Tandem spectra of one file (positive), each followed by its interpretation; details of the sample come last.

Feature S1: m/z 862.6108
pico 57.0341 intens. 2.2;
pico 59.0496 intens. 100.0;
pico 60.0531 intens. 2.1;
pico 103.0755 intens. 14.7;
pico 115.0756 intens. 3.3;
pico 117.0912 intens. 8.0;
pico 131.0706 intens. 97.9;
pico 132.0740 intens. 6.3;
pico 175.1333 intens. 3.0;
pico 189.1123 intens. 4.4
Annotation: Fragments with one fitting formula: 131.0706 C6H11O3+, 117.0912 C6H13O2+, 103.0755 C5H11O2+, 59.0496 C3H7O+. Retention 5.4 min.

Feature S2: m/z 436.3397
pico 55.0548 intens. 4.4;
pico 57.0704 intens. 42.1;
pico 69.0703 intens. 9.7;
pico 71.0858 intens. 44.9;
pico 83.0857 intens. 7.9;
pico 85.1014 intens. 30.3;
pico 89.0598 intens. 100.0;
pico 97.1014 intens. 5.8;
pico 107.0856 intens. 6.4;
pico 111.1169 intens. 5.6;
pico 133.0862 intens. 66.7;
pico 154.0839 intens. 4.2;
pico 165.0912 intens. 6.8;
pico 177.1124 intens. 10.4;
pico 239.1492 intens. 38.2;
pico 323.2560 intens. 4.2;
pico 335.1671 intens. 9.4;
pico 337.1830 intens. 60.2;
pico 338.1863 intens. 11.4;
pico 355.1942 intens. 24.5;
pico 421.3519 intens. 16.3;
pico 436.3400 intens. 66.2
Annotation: Ion C24H47NNaO4+, likely [M+Na]+ of C24H47NO4; structure open. Class: Carboxylic acids and derivatives. Another ion of the same compound would help confirm this. Confidence 0.87. Retention 6.0 min.

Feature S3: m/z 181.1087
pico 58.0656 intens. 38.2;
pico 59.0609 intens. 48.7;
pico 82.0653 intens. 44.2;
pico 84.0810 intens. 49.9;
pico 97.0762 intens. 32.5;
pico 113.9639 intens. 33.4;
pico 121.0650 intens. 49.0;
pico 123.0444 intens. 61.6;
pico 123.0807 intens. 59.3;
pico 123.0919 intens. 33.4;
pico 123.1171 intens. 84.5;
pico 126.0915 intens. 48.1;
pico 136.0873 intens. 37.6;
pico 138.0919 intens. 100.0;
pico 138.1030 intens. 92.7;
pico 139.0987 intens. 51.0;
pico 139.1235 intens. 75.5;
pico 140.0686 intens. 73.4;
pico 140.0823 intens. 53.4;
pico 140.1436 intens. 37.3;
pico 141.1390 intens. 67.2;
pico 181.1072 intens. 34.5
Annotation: Neutral losses: C2H2O to 139.0987, HNCO to 138.1030, CH3NO to 136.0873. The ion is C8H13N4O+. Another ion of the same compound would help confirm this. Confidence 0.94. Retention 8.2 min.

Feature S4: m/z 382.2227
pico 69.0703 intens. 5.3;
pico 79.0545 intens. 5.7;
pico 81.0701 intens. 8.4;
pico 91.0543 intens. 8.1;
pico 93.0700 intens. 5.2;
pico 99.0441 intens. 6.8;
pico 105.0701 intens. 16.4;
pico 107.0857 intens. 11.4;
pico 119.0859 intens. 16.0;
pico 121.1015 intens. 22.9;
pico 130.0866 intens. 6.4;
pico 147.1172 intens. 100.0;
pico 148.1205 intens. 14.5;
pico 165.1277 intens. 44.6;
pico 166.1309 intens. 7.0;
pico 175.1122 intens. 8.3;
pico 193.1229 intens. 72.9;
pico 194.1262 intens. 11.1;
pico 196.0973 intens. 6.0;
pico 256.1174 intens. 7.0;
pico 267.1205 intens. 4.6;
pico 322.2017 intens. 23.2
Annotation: Neutral losses: C2H4O2 to 322.2017. Peaks explained: 193.1229 C12H17O2+, 147.1172 C11H15+. Ion C20H32NO6+, likely [M+H]+ of C20H31NO6; structure open. Confidence 0.87. Retention 3.3 min.

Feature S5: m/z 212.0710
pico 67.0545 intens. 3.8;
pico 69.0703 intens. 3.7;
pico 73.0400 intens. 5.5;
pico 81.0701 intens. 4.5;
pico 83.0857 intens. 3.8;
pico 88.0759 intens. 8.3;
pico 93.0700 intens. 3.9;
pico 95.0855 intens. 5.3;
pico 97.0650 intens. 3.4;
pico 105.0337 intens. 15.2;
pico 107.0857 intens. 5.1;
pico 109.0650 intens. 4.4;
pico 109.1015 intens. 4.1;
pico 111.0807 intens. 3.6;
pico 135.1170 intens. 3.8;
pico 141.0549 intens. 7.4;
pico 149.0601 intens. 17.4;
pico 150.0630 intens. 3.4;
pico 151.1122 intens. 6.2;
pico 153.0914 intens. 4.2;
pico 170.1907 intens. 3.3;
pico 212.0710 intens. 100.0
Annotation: Best ion formula, uncertain: C13H10NO2+. Retention 4.3 min.

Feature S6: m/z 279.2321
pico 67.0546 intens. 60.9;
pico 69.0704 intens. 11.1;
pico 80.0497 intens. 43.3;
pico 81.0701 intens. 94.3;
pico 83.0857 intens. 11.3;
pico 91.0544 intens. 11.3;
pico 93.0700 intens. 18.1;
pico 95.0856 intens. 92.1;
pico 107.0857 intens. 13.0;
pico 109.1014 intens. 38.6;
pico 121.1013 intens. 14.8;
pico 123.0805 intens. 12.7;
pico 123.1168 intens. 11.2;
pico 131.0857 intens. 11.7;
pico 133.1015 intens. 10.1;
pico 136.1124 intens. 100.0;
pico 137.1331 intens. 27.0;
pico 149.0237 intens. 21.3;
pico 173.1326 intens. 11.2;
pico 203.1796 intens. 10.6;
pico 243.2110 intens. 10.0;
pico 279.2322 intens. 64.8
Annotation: The ion is C18H31O2+. Confidence 1.00. Retention 4.0 min.

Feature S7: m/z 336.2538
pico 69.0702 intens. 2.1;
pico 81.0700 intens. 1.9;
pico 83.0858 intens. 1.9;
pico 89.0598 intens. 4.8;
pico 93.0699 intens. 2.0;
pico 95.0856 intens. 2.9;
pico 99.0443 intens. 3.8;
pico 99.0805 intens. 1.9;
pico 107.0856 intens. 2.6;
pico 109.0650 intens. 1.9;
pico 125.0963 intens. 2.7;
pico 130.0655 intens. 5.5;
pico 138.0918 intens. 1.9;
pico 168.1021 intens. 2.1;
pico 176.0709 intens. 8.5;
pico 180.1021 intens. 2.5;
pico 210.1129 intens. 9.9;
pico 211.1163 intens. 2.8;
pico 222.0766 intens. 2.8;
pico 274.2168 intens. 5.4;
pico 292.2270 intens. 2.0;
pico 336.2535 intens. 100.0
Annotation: Fragments: 210.1129 C11H16NO3+, 176.0709 C10H10NO2+. Best ion formula, uncertain: C20H34NO3+. Confidence 0.86. Retention 3.5 min.

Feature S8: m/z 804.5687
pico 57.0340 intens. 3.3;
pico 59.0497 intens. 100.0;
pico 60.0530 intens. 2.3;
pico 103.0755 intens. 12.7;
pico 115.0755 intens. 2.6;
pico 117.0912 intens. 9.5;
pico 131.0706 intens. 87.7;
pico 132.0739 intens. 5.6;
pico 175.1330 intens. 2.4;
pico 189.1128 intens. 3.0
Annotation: Fragment formulas: 131.0706 C6H11O3+, 59.0497 C3H7O+. Best ion formula, uncertain: C39H82NO15+. Confidence 0.69. Retention 5.2 min.
Chance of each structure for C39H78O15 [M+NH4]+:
CC(O)COC(C)COC(C)COC(C)COC(C)COC(C)COC(C)COC(C)COC(C)COC(C)COC(C)COC(C)COC(C)C(=O)O (in silico), p=0.11
CC(O)COC(C)COC(C)COC(C)COC(C)COC(C)COC(C)COC(C)COC(C)COC(C)COC(C)COC(C)COCCC(=O)O, p=0.06
not listed, p=0.83

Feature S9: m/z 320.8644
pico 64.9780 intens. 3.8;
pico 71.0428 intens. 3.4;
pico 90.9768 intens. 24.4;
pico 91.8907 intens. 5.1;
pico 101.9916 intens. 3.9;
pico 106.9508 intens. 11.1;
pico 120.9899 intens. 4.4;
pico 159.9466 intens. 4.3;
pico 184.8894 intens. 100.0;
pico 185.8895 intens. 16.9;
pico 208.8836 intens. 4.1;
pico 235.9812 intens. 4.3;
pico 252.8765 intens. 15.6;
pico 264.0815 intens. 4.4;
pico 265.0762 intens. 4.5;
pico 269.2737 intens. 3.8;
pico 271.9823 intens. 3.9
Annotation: Reads as inorganic or metal-containing ion. Confidence 0.80. Retention 8.3 min.

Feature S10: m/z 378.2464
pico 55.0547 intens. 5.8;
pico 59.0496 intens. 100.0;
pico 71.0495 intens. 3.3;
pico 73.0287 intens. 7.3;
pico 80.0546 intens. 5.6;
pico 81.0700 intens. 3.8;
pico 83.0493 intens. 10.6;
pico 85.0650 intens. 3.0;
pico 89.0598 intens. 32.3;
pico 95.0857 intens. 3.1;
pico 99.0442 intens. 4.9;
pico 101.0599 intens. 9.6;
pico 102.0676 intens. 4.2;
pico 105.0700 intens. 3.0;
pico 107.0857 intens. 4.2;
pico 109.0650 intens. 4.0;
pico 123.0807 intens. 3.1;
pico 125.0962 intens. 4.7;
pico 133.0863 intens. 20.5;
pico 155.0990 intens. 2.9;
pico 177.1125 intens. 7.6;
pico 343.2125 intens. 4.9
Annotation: Fragments with one fitting formula: 133.0863 C6H13O3+, 101.0599 C5H9O2+, 89.0598 C4H9O2+, 83.0493 C5H7O+, 73.0287 C3H5O2+, 59.0496 C3H7O+, 55.0547 C4H7+. Possible markers: 133.0863 (polyethylene glycol unit), 89.0598 (polyethylene glycol unit). Retention 3.4 min.

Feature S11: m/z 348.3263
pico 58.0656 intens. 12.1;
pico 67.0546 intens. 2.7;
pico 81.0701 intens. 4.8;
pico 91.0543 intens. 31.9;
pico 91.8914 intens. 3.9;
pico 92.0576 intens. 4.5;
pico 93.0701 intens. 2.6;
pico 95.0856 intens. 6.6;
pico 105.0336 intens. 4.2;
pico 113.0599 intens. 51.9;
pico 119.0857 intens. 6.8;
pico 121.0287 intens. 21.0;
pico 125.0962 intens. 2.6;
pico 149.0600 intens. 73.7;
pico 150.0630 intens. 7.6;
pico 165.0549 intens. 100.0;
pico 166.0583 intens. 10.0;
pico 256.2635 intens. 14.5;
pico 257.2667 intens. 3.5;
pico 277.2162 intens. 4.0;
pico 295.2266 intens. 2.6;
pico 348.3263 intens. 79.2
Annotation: Fragments with one fitting formula: 119.0857 C9H11+, 113.0599 C6H9O2+, 95.0856 C7H11+, 91.0543 C7H7+, 58.0656 C3H8N+. Possible markers: 91.0543 (benzyl or tropylium). Retention 4.4 min.

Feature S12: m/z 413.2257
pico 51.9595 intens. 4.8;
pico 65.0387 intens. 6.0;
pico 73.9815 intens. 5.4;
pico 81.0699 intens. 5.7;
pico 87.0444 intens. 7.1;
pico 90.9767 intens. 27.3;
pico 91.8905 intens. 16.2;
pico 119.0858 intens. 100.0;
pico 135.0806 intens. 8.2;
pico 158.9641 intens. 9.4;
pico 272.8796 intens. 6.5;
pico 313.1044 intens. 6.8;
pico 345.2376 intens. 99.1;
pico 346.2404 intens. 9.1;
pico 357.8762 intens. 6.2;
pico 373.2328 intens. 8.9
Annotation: Fragments with one fitting formula: 135.0806 C9H11O+, 119.0858 C9H11+, 87.0444 C4H7O2+, 81.0699 C6H9+, 65.0387 C5H5+. Tentative formulas, best first: C24H33N2O2S+ (60% of fragment height). Retention 7.0 min.

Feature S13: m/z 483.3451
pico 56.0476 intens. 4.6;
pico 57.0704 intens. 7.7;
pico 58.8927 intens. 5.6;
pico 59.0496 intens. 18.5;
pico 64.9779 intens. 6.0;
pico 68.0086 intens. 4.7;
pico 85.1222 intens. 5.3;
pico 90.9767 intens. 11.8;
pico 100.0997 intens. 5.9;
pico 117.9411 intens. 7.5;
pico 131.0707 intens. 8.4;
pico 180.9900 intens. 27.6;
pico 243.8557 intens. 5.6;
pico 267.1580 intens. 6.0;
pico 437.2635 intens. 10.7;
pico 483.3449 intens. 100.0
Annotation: Best ion formula, uncertain: C29H48NaO4+. Another ion of the same compound would help confirm this. Retention 5.2 min.

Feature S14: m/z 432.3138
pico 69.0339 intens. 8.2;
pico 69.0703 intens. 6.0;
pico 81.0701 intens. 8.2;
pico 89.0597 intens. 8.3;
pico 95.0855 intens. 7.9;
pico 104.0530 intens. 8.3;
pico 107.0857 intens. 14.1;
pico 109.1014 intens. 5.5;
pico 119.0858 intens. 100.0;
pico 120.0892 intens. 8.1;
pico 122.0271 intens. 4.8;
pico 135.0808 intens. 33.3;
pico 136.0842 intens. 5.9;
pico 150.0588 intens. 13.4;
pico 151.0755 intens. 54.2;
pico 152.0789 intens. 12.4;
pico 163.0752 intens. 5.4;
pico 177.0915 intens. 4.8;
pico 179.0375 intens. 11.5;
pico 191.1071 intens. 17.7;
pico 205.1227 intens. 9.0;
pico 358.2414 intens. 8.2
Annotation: Tentative formulas, best first: C23H46NO4S+ (88% of fragment height). The first would be C23H45NO4S as [M+H]+. Assuming C23H46NO4S+: main product ions: 151.0755 C9H11O2+, 135.0808 C9H11O+, 119.0858 C9H11+. Retention 5.8 min.

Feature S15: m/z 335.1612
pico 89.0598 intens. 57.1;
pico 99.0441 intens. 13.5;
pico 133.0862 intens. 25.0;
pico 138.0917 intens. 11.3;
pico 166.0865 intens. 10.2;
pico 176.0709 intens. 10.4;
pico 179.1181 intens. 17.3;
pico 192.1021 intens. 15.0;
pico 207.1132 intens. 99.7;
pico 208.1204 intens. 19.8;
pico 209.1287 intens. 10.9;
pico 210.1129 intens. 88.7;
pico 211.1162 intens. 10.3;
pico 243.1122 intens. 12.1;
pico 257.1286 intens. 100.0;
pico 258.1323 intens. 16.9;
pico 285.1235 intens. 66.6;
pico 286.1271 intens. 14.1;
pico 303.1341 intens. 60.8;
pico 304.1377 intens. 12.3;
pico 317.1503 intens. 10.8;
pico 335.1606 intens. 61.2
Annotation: Neutral losses: H2O to 317.1503, CH4O to 303.1341. Ion C17H23N2O5+, likely [M+H]+ of C17H22N2O5; structure open. This scan alone may not settle the call. Confidence 0.78. Retention 3.3 min.

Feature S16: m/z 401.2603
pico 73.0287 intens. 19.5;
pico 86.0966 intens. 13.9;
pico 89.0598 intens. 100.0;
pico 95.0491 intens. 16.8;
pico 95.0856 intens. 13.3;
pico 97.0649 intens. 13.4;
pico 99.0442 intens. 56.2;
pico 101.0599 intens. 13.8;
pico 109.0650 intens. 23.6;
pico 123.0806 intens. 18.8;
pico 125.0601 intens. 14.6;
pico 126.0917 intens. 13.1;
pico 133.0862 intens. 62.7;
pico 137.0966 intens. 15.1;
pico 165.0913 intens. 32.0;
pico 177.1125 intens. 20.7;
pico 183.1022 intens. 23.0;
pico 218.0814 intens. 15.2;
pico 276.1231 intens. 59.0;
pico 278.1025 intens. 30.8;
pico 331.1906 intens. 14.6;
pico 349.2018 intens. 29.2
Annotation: Fragments with one fitting formula: 137.0966 C9H13O+, 133.0862 C6H13O3+, 123.0806 C8H11O+, 109.0650 C7H9O+, 99.0442 C5H7O2+, 95.0491 C6H7O+, 89.0598 C4H9O2+, 73.0287 C3H5O2+. Possible markers: 133.0862 (polyethylene glycol unit), 89.0598 (polyethylene glycol unit). Retention 3.5 min.

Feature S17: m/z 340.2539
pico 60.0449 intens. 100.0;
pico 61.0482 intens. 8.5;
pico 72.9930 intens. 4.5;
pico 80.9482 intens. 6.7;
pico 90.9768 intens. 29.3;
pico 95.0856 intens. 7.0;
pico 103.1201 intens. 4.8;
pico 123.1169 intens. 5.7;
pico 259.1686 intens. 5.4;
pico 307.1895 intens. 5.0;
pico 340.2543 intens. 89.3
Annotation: Fragments with one fitting formula: 123.1169 C9H15+, 95.0856 C7H11+, 60.0449 C2H6NO+. Retention 5.1 min.

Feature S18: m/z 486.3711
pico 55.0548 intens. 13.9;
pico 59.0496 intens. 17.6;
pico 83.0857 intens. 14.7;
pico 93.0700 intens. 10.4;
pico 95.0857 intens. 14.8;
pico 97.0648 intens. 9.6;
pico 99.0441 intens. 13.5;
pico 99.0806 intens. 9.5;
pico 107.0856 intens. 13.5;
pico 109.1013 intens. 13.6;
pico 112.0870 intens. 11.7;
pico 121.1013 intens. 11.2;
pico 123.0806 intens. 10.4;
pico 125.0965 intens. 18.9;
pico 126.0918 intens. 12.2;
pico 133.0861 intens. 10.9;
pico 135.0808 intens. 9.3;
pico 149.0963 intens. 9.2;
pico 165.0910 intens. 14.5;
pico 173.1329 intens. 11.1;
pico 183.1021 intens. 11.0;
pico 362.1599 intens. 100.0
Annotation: Fragments with one fitting formula: 125.0965 C8H13O+, 109.1013 C8H13+, 107.0856 C8H11+, 99.0441 C5H7O2+, 95.0857 C7H11+, 83.0857 C6H11+, 59.0496 C3H7O+, 55.0548 C4H7+. Retention 4.0 min.

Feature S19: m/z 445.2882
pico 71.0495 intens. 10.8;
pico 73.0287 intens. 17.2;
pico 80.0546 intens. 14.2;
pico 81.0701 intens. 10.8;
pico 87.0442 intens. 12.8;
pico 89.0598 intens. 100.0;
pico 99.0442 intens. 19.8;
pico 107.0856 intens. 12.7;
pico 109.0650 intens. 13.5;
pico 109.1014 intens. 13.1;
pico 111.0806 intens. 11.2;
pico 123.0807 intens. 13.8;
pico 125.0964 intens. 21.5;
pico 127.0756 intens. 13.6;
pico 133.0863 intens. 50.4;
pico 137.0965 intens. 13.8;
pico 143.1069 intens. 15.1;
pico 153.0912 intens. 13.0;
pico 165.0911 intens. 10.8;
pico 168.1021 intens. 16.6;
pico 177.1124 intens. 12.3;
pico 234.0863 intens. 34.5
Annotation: Fragments with one fitting formula: 143.1069 C8H15O2+, 137.0965 C9H13O+, 133.0863 C6H13O3+, 125.0964 C8H13O+, 123.0807 C8H11O+, 99.0442 C5H7O2+, 89.0598 C4H9O2+, 73.0287 C3H5O2+. Possible markers: 133.0863 (polyethylene glycol unit), 89.0598 (polyethylene glycol unit). Retention 3.4 min.

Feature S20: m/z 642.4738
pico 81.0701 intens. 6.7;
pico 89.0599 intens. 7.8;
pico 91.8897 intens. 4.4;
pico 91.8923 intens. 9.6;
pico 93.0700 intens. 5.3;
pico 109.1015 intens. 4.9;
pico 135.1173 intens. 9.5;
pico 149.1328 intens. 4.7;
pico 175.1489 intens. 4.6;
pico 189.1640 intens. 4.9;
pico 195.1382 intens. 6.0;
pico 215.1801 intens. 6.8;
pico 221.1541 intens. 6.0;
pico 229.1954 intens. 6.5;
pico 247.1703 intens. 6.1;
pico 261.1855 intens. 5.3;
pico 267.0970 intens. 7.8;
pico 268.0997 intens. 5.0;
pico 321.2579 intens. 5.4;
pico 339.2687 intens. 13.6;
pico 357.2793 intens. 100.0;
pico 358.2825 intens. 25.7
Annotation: Fragments with one fitting formula: 135.1173 C10H15+, 93.0700 C7H9+, 89.0599 C4H9O2+, 81.0701 C6H9+. Retention 6.3 min.

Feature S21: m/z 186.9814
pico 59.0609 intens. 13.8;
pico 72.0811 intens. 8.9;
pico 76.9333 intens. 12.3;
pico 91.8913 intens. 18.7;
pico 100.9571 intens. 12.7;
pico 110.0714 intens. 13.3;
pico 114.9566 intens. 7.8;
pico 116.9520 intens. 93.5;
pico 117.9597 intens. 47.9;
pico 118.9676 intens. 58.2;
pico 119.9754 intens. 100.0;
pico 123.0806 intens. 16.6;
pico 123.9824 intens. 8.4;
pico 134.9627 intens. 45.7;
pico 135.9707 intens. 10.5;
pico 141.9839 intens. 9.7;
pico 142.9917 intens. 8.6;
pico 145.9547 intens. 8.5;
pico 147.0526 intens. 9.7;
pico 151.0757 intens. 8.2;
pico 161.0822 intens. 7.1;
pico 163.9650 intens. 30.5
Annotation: Reads as inorganic or metal-containing ion. Confidence 0.80. Retention 7.1 min.

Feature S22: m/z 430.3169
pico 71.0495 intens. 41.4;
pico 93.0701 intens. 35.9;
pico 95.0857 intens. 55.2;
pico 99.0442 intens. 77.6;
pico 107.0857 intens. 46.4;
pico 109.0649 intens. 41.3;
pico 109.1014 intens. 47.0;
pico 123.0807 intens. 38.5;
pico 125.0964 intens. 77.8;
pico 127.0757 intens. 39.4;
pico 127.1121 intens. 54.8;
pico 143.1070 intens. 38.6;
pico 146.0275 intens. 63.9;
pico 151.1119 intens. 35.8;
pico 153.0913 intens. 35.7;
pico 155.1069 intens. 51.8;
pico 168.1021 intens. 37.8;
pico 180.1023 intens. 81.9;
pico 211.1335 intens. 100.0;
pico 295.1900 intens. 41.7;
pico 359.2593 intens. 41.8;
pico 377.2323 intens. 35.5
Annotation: Fragments: 211.1335 C12H19O3+, 180.1023 C10H14NO2+, 125.0964 C8H13O+. Best ion formula, uncertain: C23H44NO6+. Confidence 0.81. Retention 3.7 min.

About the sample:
Organism: Homo sapiens
MS platform: Q Exactive
Study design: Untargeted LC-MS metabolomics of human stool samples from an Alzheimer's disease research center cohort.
Sample metadata: material: stool
Project: U19 Stanford ADRC Samples
MassIVE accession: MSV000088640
